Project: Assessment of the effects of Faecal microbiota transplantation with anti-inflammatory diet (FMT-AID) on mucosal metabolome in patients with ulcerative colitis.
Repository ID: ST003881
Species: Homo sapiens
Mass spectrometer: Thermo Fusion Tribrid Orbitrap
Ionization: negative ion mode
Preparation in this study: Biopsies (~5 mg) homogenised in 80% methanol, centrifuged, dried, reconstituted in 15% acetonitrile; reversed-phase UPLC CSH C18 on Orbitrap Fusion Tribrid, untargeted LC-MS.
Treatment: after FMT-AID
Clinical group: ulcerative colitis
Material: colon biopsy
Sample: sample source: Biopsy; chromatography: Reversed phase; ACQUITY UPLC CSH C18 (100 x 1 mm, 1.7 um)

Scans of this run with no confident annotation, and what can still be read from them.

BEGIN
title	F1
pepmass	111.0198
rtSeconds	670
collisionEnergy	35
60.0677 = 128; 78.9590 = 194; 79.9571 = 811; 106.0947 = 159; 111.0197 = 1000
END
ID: Reads as inorganic or metal-containing ion. (p = 0.65)

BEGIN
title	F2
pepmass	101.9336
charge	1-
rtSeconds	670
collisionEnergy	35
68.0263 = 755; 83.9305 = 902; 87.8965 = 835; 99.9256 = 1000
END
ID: Reads as inorganic or metal-containing ion. (p = 0.65)

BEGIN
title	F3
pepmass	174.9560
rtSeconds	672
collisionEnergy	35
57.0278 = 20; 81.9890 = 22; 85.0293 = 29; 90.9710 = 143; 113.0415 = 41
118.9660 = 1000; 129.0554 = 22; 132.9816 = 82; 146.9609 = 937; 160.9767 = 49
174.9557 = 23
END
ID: Likely calcium adduct ion: CaC3H3O6-. (p = 0.89)

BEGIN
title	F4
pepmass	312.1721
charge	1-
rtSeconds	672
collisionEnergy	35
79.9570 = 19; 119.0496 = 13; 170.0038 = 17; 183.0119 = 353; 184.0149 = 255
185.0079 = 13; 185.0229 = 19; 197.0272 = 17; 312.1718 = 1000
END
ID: C17H27O3S-; most likely C17H28O3S as [M-H]-. No structure assigned. Likely class: Benzene and substituted derivatives. The selected precursor is its M+1 isotope peak. (p = 0.93)

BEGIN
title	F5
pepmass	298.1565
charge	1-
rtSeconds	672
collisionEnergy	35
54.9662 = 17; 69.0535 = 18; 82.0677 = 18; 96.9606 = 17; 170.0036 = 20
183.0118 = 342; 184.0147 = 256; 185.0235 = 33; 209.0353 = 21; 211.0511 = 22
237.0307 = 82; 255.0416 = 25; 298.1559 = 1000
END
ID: C16H25O3S-; most likely C16H26O3S as [M-H]-. No structure assigned. Likely class: Benzene and substituted derivatives. The selected precursor is its M+1 isotope peak. (p = 0.93)

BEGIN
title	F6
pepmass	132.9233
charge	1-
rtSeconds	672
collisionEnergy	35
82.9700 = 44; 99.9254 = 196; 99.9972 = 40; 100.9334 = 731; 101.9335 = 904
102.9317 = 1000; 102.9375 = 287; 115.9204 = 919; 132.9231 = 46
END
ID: Reads as inorganic or metal-containing ion. (p = 0.80)

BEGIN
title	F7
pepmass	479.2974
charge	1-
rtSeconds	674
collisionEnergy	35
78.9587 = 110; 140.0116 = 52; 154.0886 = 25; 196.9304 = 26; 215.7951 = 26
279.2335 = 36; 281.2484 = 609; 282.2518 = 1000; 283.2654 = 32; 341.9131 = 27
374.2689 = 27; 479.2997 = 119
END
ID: Ion formula C23H45NO7P-; adduct and structure open. The selected precursor is its M+1 isotope peak.

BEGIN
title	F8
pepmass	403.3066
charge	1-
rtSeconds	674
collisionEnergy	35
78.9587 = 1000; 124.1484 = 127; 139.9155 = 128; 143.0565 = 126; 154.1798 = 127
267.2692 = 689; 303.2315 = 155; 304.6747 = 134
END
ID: Best ion formula, uncertain: C22H43O6-.

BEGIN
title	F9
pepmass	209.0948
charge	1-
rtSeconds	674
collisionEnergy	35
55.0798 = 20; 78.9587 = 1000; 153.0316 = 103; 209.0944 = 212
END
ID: C8H18O4P-; most likely C8H19O4P as [M-H]-. No structure assigned. Likely class: Organic phosphoric acids and derivatives. (p = 0.87).
Peaks: m/z 78.9587 O3P-; m/z 153.0316 C4H10O4P- loss of C4H8; m/z 209.0944 C8H18O4P- precursor
Ranked candidates for C8H19O4P [M-H]-: Di-n-butyl phosphate, CCCCOP(=O)(O)OCCCC (0.36); Octyl dihydrogen phosphate, CCCCCCCCOP(=O)(O)O (0.05); something else (0.59)

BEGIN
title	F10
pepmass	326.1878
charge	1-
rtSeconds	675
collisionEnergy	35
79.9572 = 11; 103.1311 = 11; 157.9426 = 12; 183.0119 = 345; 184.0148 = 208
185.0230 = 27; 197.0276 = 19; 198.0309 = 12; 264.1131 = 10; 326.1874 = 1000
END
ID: Tentatively 4-dodecan-6-ylbenzenesulfonic acid, CCCCCCC(CCCCC)c1ccc(S(=O)(=O)O)cc1 or a related isomer (C18H30O3S, [M-H]-). The selected precursor is its M+1 isotope peak. (p = 0.51)

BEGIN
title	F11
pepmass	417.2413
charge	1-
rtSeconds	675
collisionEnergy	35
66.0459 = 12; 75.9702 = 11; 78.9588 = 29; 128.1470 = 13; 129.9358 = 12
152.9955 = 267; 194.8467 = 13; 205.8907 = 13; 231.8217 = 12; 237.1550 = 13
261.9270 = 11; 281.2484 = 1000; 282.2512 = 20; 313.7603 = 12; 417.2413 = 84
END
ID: Tentatively CPA(18:1(9Z)/0:0), CCCCCCCCC=CCCCCCCCC(=O)OCC1COP(=O)(O)O1 or a related isomer (C21H39O6P, [M-H]-). Likely class: Glycerophospholipids. (p = 0.66).
Peaks: m/z 152.9955 C3H6O5P-; m/z 281.2484 C18H33O2-; m/z 417.2413 C21H38O6P- precursor
Ranked candidates for C21H39O6P [M-H]-: CPA(18:1(9Z)/0:0), CCCCCCCCC=CCCCCCCCC(=O)OCC1COP(=O)(O)O1 (0.66); something else (0.34)

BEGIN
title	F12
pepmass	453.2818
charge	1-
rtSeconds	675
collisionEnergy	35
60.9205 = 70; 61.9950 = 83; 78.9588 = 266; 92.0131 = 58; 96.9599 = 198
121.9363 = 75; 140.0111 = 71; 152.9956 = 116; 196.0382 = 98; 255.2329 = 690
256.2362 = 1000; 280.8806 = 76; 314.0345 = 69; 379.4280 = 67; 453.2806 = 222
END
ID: Ion formula C21H43NO7P-; adduct and structure open. The selected precursor is its M+1 isotope peak.

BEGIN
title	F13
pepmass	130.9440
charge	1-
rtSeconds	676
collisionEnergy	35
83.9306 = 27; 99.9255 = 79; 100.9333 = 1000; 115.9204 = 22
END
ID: Reads as inorganic or metal-containing ion. (p = 0.80)

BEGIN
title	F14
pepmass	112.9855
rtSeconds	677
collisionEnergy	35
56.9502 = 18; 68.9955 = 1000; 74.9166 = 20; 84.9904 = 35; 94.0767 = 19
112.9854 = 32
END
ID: C2F3O2-; most likely C2HF3O2 as [M-H]-. No structure assigned. A better scan would help confirm this. (p = 0.92).
Peaks: m/z 68.9955 CF3- loss of CO2; m/z 112.9854 C2F3O2- precursor
Ranked candidates for C2HF3O2 [M-H]-: Trifluoroacetic acid, O=C(O)C(F)(F)F (0.45); 2,2-difluoro-2-hydroxyacetyl fluoride, O=C(F)C(O)(F)F (0.18); fluoro 2,2-difluoroacetate, O=C(OF)C(F)F (0.03); something else (0.34)

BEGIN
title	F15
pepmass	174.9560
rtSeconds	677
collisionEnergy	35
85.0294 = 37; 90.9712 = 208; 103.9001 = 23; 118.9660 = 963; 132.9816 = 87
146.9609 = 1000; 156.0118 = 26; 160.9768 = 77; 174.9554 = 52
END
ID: Likely calcium adduct ion: CaC3H3O6-. (p = 0.89)

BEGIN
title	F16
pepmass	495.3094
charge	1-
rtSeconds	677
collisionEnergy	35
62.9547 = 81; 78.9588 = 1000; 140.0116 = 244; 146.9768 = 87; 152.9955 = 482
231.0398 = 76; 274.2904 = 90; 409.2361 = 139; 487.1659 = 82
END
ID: Best ion formula, uncertain: C24H48O8P-. A better scan would help confirm this. (p = 0.79).
Peaks: m/z 78.9588 O3P-; m/z 140.0116 C6H4O4-•; m/z 152.9955 C3H6O5P-; m/z 409.2361 C19H38O7P- loss of C5H10O
